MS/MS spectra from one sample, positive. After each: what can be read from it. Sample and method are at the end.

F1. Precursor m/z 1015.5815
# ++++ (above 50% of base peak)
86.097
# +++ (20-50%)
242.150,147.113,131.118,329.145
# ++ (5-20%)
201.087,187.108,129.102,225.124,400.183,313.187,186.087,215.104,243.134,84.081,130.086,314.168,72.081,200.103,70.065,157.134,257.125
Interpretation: By mass alone: 157.134 C8H17N2O+, 147.113 C6H15N2O2+, 131.118 C6H15N2O+, 130.086 C6H12NO2+, 86.097 C5H12N+, 84.081 C5H10N+, 72.081 C4H10N+, 70.065 C4H8N+. Possible markers: 86.097 (leucine or isoleucine immonium). Observed at 2.8 min.

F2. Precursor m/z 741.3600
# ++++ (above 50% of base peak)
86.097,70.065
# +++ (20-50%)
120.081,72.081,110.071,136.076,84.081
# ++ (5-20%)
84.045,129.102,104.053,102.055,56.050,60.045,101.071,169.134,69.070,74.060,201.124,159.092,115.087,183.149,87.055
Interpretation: By mass alone: 169.134 C9H17N2O+, 159.092 C10H11N2+, 136.076 C8H10NO+, 129.102 C6H13N2O+, 120.081 C8H10N+, 115.087 C5H11N2O+, 110.071 C5H8N3+, 102.055 C4H8NO2+, 101.071 C4H9N2O+, 87.055 C3H7N2O+, 86.097 C5H12N+, 84.081 C5H10N+, 84.045 C4H6NO+, 74.060 C3H8NO+, 72.081 C4H10N+, 70.065 C4H8N+, 69.070 C5H9+, 60.045 C2H6NO+, 56.050 C3H6N+. Possible markers: 136.076 (tyrosine immonium), 120.081 (phenylalanine immonium), 110.071 (histidine immonium). Formula candidates: C39H53N2O12+ 0.09. Observed at 3.6 min.

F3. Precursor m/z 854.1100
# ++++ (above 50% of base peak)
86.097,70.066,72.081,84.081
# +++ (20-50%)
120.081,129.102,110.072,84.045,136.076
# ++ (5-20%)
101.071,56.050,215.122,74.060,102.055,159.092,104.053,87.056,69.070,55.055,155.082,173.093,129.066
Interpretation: By mass alone: 159.092 C10H11N2+, 155.082 C7H11N2O2+, 136.076 C8H10NO+, 129.102 C6H13N2O+, 129.066 C5H9N2O2+, 120.081 C8H10N+, 110.072 C5H8N3+, 102.055 C4H8NO2+, 101.071 C4H9N2O+, 87.056 C3H7N2O+, 86.097 C5H12N+, 84.081 C5H10N+, 84.045 C4H6NO+, 74.060 C3H8NO+, 72.081 C4H10N+, 70.066 C4H8N+, 69.070 C5H9+, 56.050 C3H6N+, 55.055 C4H7+. Possible markers: 136.076 (tyrosine immonium), 120.081 (phenylalanine immonium), 110.072 (histidine immonium). Observed at 4.1 min.

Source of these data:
Species: Mus musculus
Instrument: Q Exactive
Preparation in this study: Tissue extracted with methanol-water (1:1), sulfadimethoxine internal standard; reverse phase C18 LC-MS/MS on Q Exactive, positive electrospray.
Extract: methanol-water (1:1)
Method: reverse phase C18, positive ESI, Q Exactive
Data set: ABX 3D Mouse Plates 1-16
Keywords: 3DMouse
